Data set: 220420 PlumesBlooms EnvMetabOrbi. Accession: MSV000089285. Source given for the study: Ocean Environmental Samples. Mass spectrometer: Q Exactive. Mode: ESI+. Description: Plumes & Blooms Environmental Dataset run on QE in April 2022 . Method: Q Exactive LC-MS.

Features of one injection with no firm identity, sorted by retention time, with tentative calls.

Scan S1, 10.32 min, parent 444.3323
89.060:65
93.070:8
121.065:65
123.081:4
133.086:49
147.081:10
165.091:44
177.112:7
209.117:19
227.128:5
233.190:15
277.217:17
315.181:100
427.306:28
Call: [M+NH4]+ of C24H42O6, probably CC(C)(C)CC(C)(C)c1ccc(OCCOCCOCCOCCOCCO)cc1. Likely class: Benzene and substituted derivatives. Estimated probability 0.76.
Annotated peaks: 93.070 C7H9+; 121.065 C8H9O+; 147.081 C10H11O+; 165.091 C10H13O2+; 209.117 C12H17O3+; 227.128 C12H19O4+; 233.190 C16H25O+ (piece *CCOc1ccc(C(C)(C)CC(C)(C)C)cc1); 315.181 C16H27O6+ (piece *c1ccc(OCCOCCOCCOCCOCCO)cc1); 427.306 C24H43O6+
Chance of each structure for C24H42O6 [M+NH4]+: CC(C)(C)CC(C)(C)c1ccc(OCCOCCOCCOCCOCCO)cc1: 0.76; something else: 0.24

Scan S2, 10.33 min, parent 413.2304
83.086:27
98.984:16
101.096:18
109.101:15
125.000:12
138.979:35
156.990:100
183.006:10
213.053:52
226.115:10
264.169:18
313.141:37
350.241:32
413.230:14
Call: Likely formula C18H37O8P ([M+H]+, ion C18H38O8P+). A better scan would help confirm this. Estimated probability 0.89.
Annotated peaks: 83.086 C6H11+; 98.984 H4O4P+; 101.096 C6H13O+; 109.101 C8H13+; 125.000 C2H6O4P+; 138.979 C2H4O5P+; 156.990 C2H6O6P+; 183.006 C4H8O6P+; 213.053 C6H14O6P+; 313.141 C12H26O7P+; 413.230 precursor
Chance of each structure for C18H37O8P [M+H]+: CCCCOCCOP(=O)(OCCOCCCC)OCC(=O)OCCCC (in silico): 0.14; something else: 0.86

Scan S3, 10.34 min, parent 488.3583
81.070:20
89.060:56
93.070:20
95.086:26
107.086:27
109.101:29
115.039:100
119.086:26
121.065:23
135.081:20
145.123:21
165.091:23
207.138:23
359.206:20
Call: Ion formula probably C26H50NO7+. Estimated probability 0.57.
Annotated peaks: 81.070 C6H9+; 93.070 C7H9+; 95.086 C7H11+; 107.086 C8H11+; 109.101 C8H13+; 115.039 C5H7O3+; 119.086 C9H11+; 121.065 C8H9O+; 135.081 C9H11O+; 145.123 C8H17O2+; 165.091 C10H13O2+; 207.138 C13H19O2+

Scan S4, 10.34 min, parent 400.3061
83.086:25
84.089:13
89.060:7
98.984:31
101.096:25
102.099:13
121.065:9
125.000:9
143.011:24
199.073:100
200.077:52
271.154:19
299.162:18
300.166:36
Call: Likely formula C22H38O5 ([M+NH4]+, ion C22H42NO5+). Much of the strong signal is not assigned to this ion.

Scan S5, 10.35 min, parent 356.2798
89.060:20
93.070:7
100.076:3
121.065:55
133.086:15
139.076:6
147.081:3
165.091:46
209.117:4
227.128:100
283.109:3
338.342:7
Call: [M+NH4]+ of C20H34O4; best candidate, uncertain: CC(C)(C)CC(C)(C)c1ccc(OCCOCCOCCO)cc1. Likely class: Benzene and substituted derivatives. Estimated probability 0.63.
Annotated peaks: 93.070 C7H9+; 121.065 C8H9O+; 139.076 C8H11O2+; 165.091 C10H13O2+; 227.128 C12H19O4+
Chance of each structure for C20H34O4 [M+NH4]+: CC(C)(C)CC(C)(C)c1ccc(OCCOCCOCCO)cc1: 0.63; CCCCCC(C)(C)c1ccc(OCCOCCOCCO)cc1: 0.06; something else: 0.31

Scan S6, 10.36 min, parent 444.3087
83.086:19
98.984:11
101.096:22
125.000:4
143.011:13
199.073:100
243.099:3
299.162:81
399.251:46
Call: Likely formula C20H43O7P ([M+NH4]+, ion C20H47NO7P+). Estimated probability 0.85.
Annotated peaks: 83.086 C6H11+; 98.984 H4O4P+; 101.096 C6H13O+; 125.000 C2H6O4P+; 143.011 C2H8O5P+; 199.073 C6H16O5P+; 299.162 C12H28O6P+; 399.251 C18H40O7P+
Chance of each structure for C20H43O7P [M+NH4]+: CCCCCCOCCOP(=O)(OCCOCCCC)OCCOCCCC (in silico): 0.10; something else: 0.90

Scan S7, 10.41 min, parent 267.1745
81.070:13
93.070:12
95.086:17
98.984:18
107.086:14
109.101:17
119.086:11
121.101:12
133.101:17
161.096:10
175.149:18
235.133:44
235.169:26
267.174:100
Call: Ion formula probably C19H23O+. Estimated probability 0.89.
Annotated peaks: 81.070 C6H9+; 93.070 C7H9+; 95.086 C7H11+; 107.086 C8H11+; 109.101 C8H13+; 119.086 C9H11+; 121.101 C9H13+; 133.101 C10H13+; 161.096 C11H13O+; 175.149 C13H19+; 267.174 precursor

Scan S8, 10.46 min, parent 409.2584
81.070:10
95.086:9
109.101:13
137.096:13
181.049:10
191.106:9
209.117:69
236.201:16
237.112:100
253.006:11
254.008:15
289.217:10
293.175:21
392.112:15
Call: Likely formula C23H36O6 ([M+H]+, ion C23H37O6+). Estimated probability 0.83.
Annotated peaks: 81.070 C6H9+; 95.086 C7H11+; 109.101 C8H13+; 137.096 C9H13O+; 181.049 C9H9O4+; 191.106 C12H15O2+; 209.117 C12H17O3+; 237.112 C13H17O4+; 289.217 C19H29O2+; 293.175 C17H25O4+
